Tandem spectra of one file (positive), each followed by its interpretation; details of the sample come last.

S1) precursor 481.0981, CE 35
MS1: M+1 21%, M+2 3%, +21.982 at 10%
top (over 50%) at m/z 319.0652 [C12H15O10+].
Identity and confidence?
Tentatively Quercetagitrin, O=c1c(O)c(-c2ccc(O)c(O)c2)oc2cc(OC3OC(CO)C(O)C(O)C3O)c(O)c(O)c12 or a related isomer (C21H20O13, [M+H]+). A better scan would help confirm this. Estimated probability 0.60. Elutes at 1871 s.
Chance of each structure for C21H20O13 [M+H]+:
- Gossypin, O=c1c(O)c(-c2ccc(O)c(O)c2)oc2c(OC3OC(CO)C(O)C(O)C3O)c(O)cc(O)c12, p=0.16
- Quercetagitrin, O=c1c(O)c(-c2ccc(O)c(O)c2)oc2cc(OC3OC(CO)C(O)C(O)C3O)c(O)c(O)c12, p=0.03
- other, p=0.81

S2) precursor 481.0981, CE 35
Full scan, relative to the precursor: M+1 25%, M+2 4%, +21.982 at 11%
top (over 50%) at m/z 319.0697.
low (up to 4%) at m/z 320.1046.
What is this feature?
Tentative composition C21H21O13+. A better scan would help confirm this. Much of the strong signal is not assigned to this ion. Elutes at 1874 s.

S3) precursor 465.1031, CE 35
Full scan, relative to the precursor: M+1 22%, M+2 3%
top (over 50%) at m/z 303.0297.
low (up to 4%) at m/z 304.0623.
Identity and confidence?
The ion is C21H21O12+. A better scan would help confirm this. Estimated probability 0.91. Elutes at 2227 s.
Chance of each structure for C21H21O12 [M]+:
- Delphinidin 3-galactoside, OCC1OC(Oc2cc3c(O)cc(O)cc3[o+]c2-c2cc(O)c(O)c(O)c2)C(O)C(O)C1O, p=0.21
- other, p=0.79

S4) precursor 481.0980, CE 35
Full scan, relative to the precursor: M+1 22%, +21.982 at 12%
top (over 50%) at m/z 319.0831 [C16H15O7+].
Annotation?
Tentatively Quercetagitrin, O=c1c(O)c(-c2ccc(O)c(O)c2)oc2cc(OC3OC(CO)C(O)C(O)C3O)c(O)c(O)c12 or a related isomer (C21H20O13, [M+H]+). Class: Flavonoids. A better scan would help confirm this. Estimated probability 0.60. Elutes at 1873 s.
Chance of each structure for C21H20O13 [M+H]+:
- Gossypin, O=c1c(O)c(-c2ccc(O)c(O)c2)oc2c(OC3OC(CO)C(O)C(O)C3O)c(O)cc(O)c12, p=0.16
- Quercetagitrin, O=c1c(O)c(-c2ccc(O)c(O)c2)oc2cc(OC3OC(CO)C(O)C(O)C3O)c(O)c(O)c12, p=0.03
- other, p=0.81

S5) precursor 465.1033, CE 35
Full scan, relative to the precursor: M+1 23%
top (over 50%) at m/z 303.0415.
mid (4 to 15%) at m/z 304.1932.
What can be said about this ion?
The ion is C21H21O12+. A better scan would help confirm this. Much of the strong signal is not assigned to this ion. Elutes at 2229 s.

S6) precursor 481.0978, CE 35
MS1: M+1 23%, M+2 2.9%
top (over 50%) at m/z 319.0612 [C19H11O5+].
low (up to 4%) at m/z 320.1020.
Best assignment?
Tentatively Quercetagitrin, O=c1c(O)c(-c2ccc(O)c(O)c2)oc2cc(OC3OC(CO)C(O)C(O)C3O)c(O)c(O)c12 or a related isomer (C21H20O13, [M+H]+). A better scan would help confirm this. Estimated probability 0.60. Elutes at 1870 s.
Chance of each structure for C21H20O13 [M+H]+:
- Gossypin, O=c1c(O)c(-c2ccc(O)c(O)c2)oc2c(OC3OC(CO)C(O)C(O)C3O)c(O)cc(O)c12, p=0.16
- Quercetagitrin, O=c1c(O)c(-c2ccc(O)c(O)c2)oc2cc(OC3OC(CO)C(O)C(O)C3O)c(O)c(O)c12, p=0.03
- other, p=0.81

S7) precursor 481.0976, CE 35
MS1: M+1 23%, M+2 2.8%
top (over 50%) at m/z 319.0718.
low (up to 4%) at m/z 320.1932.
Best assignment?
Tentative composition C21H21O13+. A better scan would help confirm this. Much of the strong signal is not assigned to this ion. Elutes at 1869 s.

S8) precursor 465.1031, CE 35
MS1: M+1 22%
top (over 50%) at m/z 303.0488 [C15H11O7+].
mid (4 to 15%) at m/z 304.1064.
Annotation?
The ion is C21H21O12+. Class: Flavonoids. Estimated probability 0.92. Elutes at 2232 s.
Chance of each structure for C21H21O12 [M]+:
- Delphinidin 3-galactoside, OCC1OC(Oc2cc3c(O)cc(O)cc3[o+]c2-c2cc(O)c(O)c(O)c2)C(O)C(O)C1O, p=0.26
- other, p=0.74

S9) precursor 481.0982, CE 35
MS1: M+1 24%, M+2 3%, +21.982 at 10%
top (over 50%) at m/z 319.0605 [C19H11O5+].
low (up to 4%) at m/z 320.0927.
What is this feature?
Tentatively Quercetagitrin, O=c1c(O)c(-c2ccc(O)c(O)c2)oc2cc(OC3OC(CO)C(O)C(O)C3O)c(O)c(O)c12 or a related isomer (C21H20O13, [M+H]+). A better scan would help confirm this. Estimated probability 0.60. Elutes at 1872 s.
Chance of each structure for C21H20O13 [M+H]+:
- Gossypin, O=c1c(O)c(-c2ccc(O)c(O)c2)oc2c(OC3OC(CO)C(O)C(O)C3O)c(O)cc(O)c12, p=0.16
- Quercetagitrin, O=c1c(O)c(-c2ccc(O)c(O)c2)oc2cc(OC3OC(CO)C(O)C(O)C3O)c(O)c(O)c12, p=0.03
- other, p=0.81

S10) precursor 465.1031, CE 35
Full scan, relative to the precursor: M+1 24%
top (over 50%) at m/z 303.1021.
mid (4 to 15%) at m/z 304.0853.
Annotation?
The ion is C21H21O12+. A better scan would help confirm this. Estimated probability 0.91. Elutes at 2231 s.
Chance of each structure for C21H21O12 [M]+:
- Delphinidin 3-galactoside, OCC1OC(Oc2cc3c(O)cc(O)cc3[o+]c2-c2cc(O)c(O)c(O)c2)C(O)C(O)C1O, p=0.21
- other, p=0.79

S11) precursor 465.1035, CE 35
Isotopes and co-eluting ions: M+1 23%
top (over 50%) at m/z 303.0701 [C12H15O9+].
low (up to 4%) at m/z 304.1780.
Identity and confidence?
The ion is C21H21O12+. A better scan would help confirm this. Estimated probability 0.91. Elutes at 2228 s.
Chance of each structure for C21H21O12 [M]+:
- Delphinidin 3-galactoside, OCC1OC(Oc2cc3c(O)cc(O)cc3[o+]c2-c2cc(O)c(O)c(O)c2)C(O)C(O)C1O, p=0.21
- other, p=0.79

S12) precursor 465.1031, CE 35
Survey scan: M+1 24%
top (over 50%) at m/z 303.0738 [C12H15O9+].
mid (4 to 15%) at m/z 304.0977.
Identity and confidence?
The ion is C21H21O12+. A better scan would help confirm this. Estimated probability 0.91. Elutes at 2230 s.
Chance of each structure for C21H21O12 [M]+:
- Delphinidin 3-galactoside, OCC1OC(Oc2cc3c(O)cc(O)cc3[o+]c2-c2cc(O)c(O)c(O)c2)C(O)C(O)C1O, p=0.21
- other, p=0.79

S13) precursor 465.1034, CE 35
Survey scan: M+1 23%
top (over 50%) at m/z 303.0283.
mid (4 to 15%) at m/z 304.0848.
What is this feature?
The ion is C21H21O12+. A better scan would help confirm this. Estimated probability 0.91. Elutes at 2230 s.
Chance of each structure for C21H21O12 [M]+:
- Delphinidin 3-galactoside, OCC1OC(Oc2cc3c(O)cc(O)cc3[o+]c2-c2cc(O)c(O)c(O)c2)C(O)C(O)C1O, p=0.21
- other, p=0.79

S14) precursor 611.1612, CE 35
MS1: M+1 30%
top (over 50%) at m/z 287.0536 [C15H11O6+].
high (15 to 50%) at m/z 448.9923.
Which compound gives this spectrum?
Tentative composition C27H31O16+. Estimated probability 0.89. Elutes at 2072 s.
Chance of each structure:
- Cyanidin-3,5-di-O-glucoside, [O-]c1cc(-c2[o+]c3cc(O)cc(OC4OC(CO)C(O)C(O)C4O)c3cc2OC2OC(CO)C(O)C(O)C2O)ccc1O as [M+H]+, p=0.26
- Cyanidin-3-O-sophoroside, [O-]c1cc(-c2[o+]c3cc(O)cc(O)c3cc2OC2OC(CO)C(O)C(O)C2OC2OC(CO)C(O)C(O)C2O)ccc1O as [M+H]+, p=0.06
- Cyanidin 3,3'-diglucoside, OCC1OC(Oc2cc(-c3[o+]c4cc(O)cc(O)c4cc3OC3OC(CO)C(O)C(O)C3O)ccc2O)C(O)C(O)C1O as [M]+, p=0.04
- Luteolin-7,3'-di-O-glucoside, O=c1cc(-c2ccc(O)c(OC3OC(CO)C(O)C(O)C3O)c2)oc2cc(OC3OC(CO)C(O)C(O)C3O)cc(O)c12 as [M+H]+, p=0.04
- other, p=0.60

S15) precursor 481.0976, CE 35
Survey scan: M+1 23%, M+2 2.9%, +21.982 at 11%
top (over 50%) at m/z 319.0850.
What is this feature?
Tentative composition C21H21O13+. A better scan would help confirm this. Elutes at 1871 s.

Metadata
Listed for the study as a whole: Lotus japonicus, blank sample
MS platform: LTQ-FT (Thermo Fisher Scientific)
Sample metadata: organism: Lotus japonicus; tissue: flower; ecotype: MG-20
Study: Lotus japonicus flower metabolite analysis
